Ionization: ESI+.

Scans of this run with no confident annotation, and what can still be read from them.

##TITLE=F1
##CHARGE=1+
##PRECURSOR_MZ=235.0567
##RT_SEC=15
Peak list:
70.066; 78 = C4H8N+
74.060; 192 = C3H8NO+
84.081; 82 = C5H10N+
98.919; 253
100.112; 280
104.107; 343
118.086; 999 = C5H12NO2+
118.123; 97
119.925; 95
148.060; 45
176.009; 94 = C5H8KNNaO2+ (loss of CH5N3)
176.041; 82
235.057; 327 = precursor
END
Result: Ion formula probably C6H13KN4NaO2+. Another ion of the same compound would help confirm this.

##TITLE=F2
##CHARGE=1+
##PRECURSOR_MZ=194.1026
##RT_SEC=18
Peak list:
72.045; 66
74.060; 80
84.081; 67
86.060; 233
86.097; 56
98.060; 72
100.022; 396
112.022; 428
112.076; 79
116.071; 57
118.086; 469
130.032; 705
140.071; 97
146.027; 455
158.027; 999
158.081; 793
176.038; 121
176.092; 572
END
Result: Ion C7H16NO5+, likely [M+H]+ of C7H15NO5; structure open. Some main peaks are unassigned, so the spectrum may be mixed.

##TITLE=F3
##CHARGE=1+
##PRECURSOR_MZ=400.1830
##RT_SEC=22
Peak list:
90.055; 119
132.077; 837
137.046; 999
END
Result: Small ions: 137.046 C5H5N4O+, 90.055 C3H8NO2+. Formula candidates: C16H26N5O7+ (89% of fragment height).
